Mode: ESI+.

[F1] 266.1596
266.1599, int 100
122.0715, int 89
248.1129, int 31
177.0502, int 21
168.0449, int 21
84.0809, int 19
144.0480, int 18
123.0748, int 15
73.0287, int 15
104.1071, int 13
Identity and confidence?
Mass differences fit C6H10O5 to 104.1071. Small ions: 122.0715 C6H8N3+, 104.1071 C5H14NO+, 84.0809 C5H10N+, 73.0287 C3H5O2+. Often a marker: 104.1071 (choline), 84.0809 (lysine or pipecolate immonium); isomers are possible. It comes off at 15 s.

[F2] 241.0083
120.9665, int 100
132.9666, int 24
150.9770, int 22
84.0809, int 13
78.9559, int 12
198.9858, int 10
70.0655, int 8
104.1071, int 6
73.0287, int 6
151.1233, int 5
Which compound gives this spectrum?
Mass differences fit C6H10O5 to 78.9559. It comes off at 15 s.

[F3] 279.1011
167.0816, int 100 C8H11N2O2+
150.0586, int 84 C5H12NO2S+
213.0873, int 73 C9H13N2O4+
84.0445, int 68 C4H6NO+
120.0810, int 64 C8H10N+
261.0905, int 47 C10H17N2O4S+
84.0809, int 44 C5H10N+
104.0529, int 34 C4H10NS+
102.0551, int 28 C4H8NO2+
133.0322, int 27 C5H9O2S+
Best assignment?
[M+H]+ of C10H18N2O5S; a weak lead is Glu-Met, CSCCC(NC(=O)C(N)CCC(=O)O)C(=O)O or something close to it. Likely class: Carboxylic acids and derivatives. Confidence 0.54. It comes off at 25 s.
Ranked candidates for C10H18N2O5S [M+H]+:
0.54 Glu-Met, CSCCC(NC(=O)C(N)CCC(=O)O)C(=O)O
0.46 other

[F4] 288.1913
86.0965, int 100 C5H12N+
72.0811, int 89 C4H10N+
143.1181, int 83 C7H15N2O+
127.0392, int 57 C6H7O3+
171.1493, int 44 C9H19N2O+
173.1287, int 37 C8H17N2O2+
185.1653, int 28 C10H21N2O+
199.1446, int 24 C10H19N2O2+
84.0809, int 18 C5H10N+
129.1024, int 17 C6H13N2O+
What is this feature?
Best ion formula, uncertain: C13H26N3O4+. Confidence 0.55. It comes off at 29 s.
Ranked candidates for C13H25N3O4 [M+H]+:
0.39 Gly-Ile-Val, CCC(C)C(NC(=O)CN)C(=O)NC(C(=O)O)C(C)C
0.61 other

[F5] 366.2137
251.1503, int 100 C12H19N4O2+
110.0714, int 81 C5H8N3+
223.1554, int 75 C11H19N4O+
281.1497, int 25 C14H21N2O4+
178.1340, int 22 C10H16N3+
86.0964, int 20 C5H12N+
252.1539, int 14
116.0711, int 13 C5H10NO2+
120.0813, int 11 C8H10N+
138.0668, int 11 C6H8N3O+
What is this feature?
[M+H]+ of C17H27N5O4; a weak lead is CC(C)CC(N)C(=O)NC(Cc1cnc[nH]1)C(=O)N1CCCC1C(=O)O or something close to it. Confidence 0.51. It comes off at 37 s.
Ranked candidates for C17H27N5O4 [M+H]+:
0.04 CC(C)CC(N)C(=O)NC(Cc1cnc[nH]1)C(=O)N1CCCC1C(=O)O
0.04 CC(C)CC(NC(=O)C(N)Cc1cnc[nH]1)C(=O)N1CCCC1C(=O)O
0.04 CCC(C)C(NC(=O)C(N)Cc1cnc[nH]1)C(=O)N1CCCC1C(=O)O
0.88 other

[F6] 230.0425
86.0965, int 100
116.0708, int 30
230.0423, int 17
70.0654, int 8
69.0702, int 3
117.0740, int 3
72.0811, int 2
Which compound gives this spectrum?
Composition C10H9NNaO4+; not identified further. Another ion of the same compound would help confirm this. Much of the strong signal is not assigned to this ion. It comes off at 45 s.

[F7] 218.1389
172.9526, int 100
154.1228, int 98 C9H16NO+
172.1334, int 85 C9H18NO2+
154.9417, int 52
172.9433, int 30
137.0603, int 28 C8H9O2+
72.0811, int 27 C4H10N+
109.1014, int 26 C8H13+
183.0657, int 22
183.1019, int 21 C10H15O3+
What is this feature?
Composition C10H20NO4+; not identified further. Confidence 1.00. It comes off at 70 s.

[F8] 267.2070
267.2067, int 100 C15H27N2O2+ (precursor)
204.1752, int 45 C14H22N+
84.0810, int 43 C5H10N+
138.1281, int 29 C9H16N+
222.1850, int 21 C14H24NO+
130.0866, int 17 C6H12NO2+
175.0759, int 10
123.0807, int 8 C8H11O+
109.0651, int 8 C7H9O+
205.1787, int 8
Best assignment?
Best ion formula, uncertain: C15H27N2O2+. Another ion of the same compound would help confirm this. Confidence 0.80. It comes off at 220 s.

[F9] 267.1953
167.0856, int 100
81.0702, int 39 C6H9+
57.0704, int 33 C4H9+
113.0962, int 31 C7H13O+
95.0857, int 31 C7H11+
69.0703, int 29 C5H9+
251.2007, int 24
109.1014, int 23 C8H13+
121.1015, int 21 C9H13+
226.2533, int 20
Best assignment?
Best ion formula, uncertain: C16H27O3+. Confidence 0.84. It comes off at 268 s.
Ranked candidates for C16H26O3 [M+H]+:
0.25 COC(=O)C=C(C)CCC=C(C)CCC1OC1(C)C
0.07 Juvabione, COC(=O)C1=CCC(C(C)CC(=O)CC(C)C)CC1
0.03 3-[(E)-10-methylundec-1-enyl]oxolane-2,5-dione, CC(C)CCCCCCCC=CC1CC(=O)OC1=O
0.65 other

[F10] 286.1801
286.1801, int 100 C18H24NO2+ (precursor)
240.1745, int 40 C17H22N+
91.0542, int 19 C7H7+ benzyl/tropylium
103.0543, int 12 C8H7+
131.0494, int 11 C9H7O+
85.1013, int 9 C6H13+
271.2266, int 8
95.0857, int 8 C7H11+
170.0964, int 8 C12H12N+
184.1124, int 7 C13H14N+
What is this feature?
[M+H]+ of C18H23NO2, probably 2-(2-pentylpyrrol-1-yl)-3-phenylpropanoic acid, CCCCCc1cccn1C(Cc1ccccc1)C(=O)O. Confidence 0.74. It comes off at 329 s.
Ranked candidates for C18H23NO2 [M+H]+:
0.74 2-(2-pentylpyrrol-1-yl)-3-phenylpropanoic acid, CCCCCc1cccn1C(Cc1ccccc1)C(=O)O
0.26 other

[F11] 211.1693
149.0599, int 100
109.1013, int 64 C8H13+
175.1484, int 58 C13H19+
153.0913, int 56 C9H13O2+
88.0758, int 53
111.0807, int 45 C7H11O+
83.0857, int 45 C6H11+
97.0648, int 40 C6H9O+
133.1015, int 36 C10H13+
107.0856, int 34 C8H11+
Best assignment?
Ion C13H23O2+, likely [M+H]+ of C13H22O2; structure open. Confidence 0.92. It comes off at 405 s.

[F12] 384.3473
345.2376, int 100
97.0649, int 50 C6H9O+
338.3421, int 47 C22H44NO+
109.0650, int 34 C7H9O+
343.2221, int 31
69.0702, int 24 C5H9+
83.0857, int 19 C6H11+
81.0701, int 18 C6H9+
123.1170, int 17 C9H15+
321.3156, int 15 C22H41O+
What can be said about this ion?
Ion C23H46NO3+, likely [M+H]+ of C23H45NO3; structure open. Confidence 0.93. It comes off at 421 s.

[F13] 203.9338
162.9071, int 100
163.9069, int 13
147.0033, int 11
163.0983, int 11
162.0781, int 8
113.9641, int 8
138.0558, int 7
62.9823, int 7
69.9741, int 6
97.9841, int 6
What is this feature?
Likely inorganic or metal-containing ion. Confidence 0.80. It comes off at 421 s.

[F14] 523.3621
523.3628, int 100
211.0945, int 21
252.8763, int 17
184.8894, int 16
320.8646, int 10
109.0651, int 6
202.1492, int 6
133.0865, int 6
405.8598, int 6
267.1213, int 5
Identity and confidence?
Small ions: 133.0865 C6H13O3+, 109.0651 C7H9O+. Often a marker: 133.0865 (polyethylene glycol unit); isomers are possible. It comes off at 424 s.

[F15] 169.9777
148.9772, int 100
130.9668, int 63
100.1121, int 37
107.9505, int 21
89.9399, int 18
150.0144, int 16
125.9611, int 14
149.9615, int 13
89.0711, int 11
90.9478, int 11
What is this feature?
Reads as iron adduct ion (FeC4H6N2O2+). Confidence 0.97. It comes off at 573 s.

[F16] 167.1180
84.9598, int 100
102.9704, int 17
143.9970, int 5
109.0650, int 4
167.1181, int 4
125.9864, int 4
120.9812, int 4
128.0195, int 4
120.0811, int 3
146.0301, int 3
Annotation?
Best ion formula, uncertain: C9H15N2O+. The call may need more than this one scan. Much of the strong signal is not assigned to this ion. It comes off at 586 s.

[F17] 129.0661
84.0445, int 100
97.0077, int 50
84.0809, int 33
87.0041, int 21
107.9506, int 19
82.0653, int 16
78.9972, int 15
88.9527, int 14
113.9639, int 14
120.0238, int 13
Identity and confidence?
Composition C5H9N2O2+; not identified further. Much of the strong signal is not assigned to this ion. It comes off at 586 s.

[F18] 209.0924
149.0599, int 100 C9H9O2+
105.0336, int 38 C7H5O+
187.9175, int 23
209.0921, int 9 C10H13N2O3+ (precursor)
203.9386, int 9
70.0654, int 8 C4H8N+
176.9745, int 8
205.9275, int 8
87.0443, int 8 C4H7O2+
181.0976, int 6 C9H13N2O2+
Identity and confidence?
Best ion formula, uncertain: C10H13N2O3+. Confidence 0.66. It comes off at 586 s.
